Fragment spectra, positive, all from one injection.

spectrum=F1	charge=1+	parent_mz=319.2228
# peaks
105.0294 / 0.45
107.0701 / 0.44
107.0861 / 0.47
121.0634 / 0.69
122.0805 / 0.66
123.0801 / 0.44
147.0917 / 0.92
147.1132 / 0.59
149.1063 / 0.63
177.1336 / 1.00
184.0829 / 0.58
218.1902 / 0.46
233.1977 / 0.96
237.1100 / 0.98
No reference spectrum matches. Formula: undetermined. Fragments with one fitting formula: 122.0805 C4H12NO3+, 107.0861 C8H11+, 107.0701 C4H11O3+. It comes off at 17.2 min.

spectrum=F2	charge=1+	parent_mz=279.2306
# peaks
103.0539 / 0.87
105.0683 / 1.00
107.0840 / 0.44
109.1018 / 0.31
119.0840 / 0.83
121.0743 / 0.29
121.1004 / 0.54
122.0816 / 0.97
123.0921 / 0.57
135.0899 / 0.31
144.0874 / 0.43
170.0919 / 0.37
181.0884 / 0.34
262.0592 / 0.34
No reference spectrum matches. Formula: undetermined. Fragments with one fitting formula: 109.1018 C8H13+. It comes off at 12.1 min.

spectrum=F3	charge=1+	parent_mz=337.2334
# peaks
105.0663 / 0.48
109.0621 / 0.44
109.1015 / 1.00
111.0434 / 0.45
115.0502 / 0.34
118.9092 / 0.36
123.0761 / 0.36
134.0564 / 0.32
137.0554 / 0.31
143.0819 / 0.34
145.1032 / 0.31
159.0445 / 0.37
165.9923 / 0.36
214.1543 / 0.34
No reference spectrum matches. Formula: undetermined. Fragments with one fitting formula: 109.1015 C8H13+. It comes off at 13.5 min.

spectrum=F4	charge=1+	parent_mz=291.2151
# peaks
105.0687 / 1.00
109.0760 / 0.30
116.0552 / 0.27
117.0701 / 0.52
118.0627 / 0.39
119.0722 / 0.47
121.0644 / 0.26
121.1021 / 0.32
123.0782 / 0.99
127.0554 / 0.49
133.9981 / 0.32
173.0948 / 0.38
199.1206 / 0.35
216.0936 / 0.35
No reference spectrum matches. Formula: undetermined. Fragments with one fitting formula: 121.1021 C9H13+, 117.0701 C9H9+, 109.0760 C6H9N2+. It comes off at 10.6 min.

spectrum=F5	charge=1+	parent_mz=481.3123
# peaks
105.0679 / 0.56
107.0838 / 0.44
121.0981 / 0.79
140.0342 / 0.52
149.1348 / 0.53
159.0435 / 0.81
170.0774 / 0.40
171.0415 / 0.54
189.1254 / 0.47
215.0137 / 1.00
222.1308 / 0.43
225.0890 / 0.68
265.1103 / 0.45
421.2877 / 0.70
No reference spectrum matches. Formula: undetermined. Losses from the precursor: C2H4O2 to 421.2877. It comes off at 20.1 min.

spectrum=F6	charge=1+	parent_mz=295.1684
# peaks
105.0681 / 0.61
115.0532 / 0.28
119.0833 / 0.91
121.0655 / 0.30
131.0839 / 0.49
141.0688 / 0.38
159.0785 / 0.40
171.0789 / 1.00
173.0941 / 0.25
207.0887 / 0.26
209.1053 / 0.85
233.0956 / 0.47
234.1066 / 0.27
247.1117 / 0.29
Ion formula probably C20H23O2+. It comes off at 8.2 min.

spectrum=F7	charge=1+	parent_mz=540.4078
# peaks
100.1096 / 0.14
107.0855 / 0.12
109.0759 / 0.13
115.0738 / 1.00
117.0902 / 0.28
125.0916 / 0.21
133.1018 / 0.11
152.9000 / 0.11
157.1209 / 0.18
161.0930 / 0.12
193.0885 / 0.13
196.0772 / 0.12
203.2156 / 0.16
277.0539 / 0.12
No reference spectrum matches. Formula: undetermined. Fragments with one fitting formula: 133.1018 C10H13+, 109.0759 C6H9N2+, 107.0855 C8H11+. It comes off at 14.6 min.

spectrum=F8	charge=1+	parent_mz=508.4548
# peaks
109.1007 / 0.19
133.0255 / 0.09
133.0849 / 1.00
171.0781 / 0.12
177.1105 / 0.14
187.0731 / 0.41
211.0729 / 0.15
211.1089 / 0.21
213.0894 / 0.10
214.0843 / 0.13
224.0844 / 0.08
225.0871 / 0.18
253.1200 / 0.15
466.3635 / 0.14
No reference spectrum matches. Formula: undetermined. Fragments with one fitting formula: 109.1007 C8H13+. It comes off at 24.9 min.

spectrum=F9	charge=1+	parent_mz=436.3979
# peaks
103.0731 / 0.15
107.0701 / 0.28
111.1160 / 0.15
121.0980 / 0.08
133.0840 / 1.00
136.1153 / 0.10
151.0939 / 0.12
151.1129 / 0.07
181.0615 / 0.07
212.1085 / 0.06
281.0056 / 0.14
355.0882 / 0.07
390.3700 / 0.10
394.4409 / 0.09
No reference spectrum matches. Formula: undetermined. Fragments with one fitting formula: 111.1160 C8H15+, 107.0701 C4H11O3+. It comes off at 22.5 min.

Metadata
Species named by the depositors: Environmental
MS platform: Agilent 6545 LC/Q-TOF
Medium: GAM medium
Treatment: Exemestane
Data set: Drug metabolism by the human gut microbiome
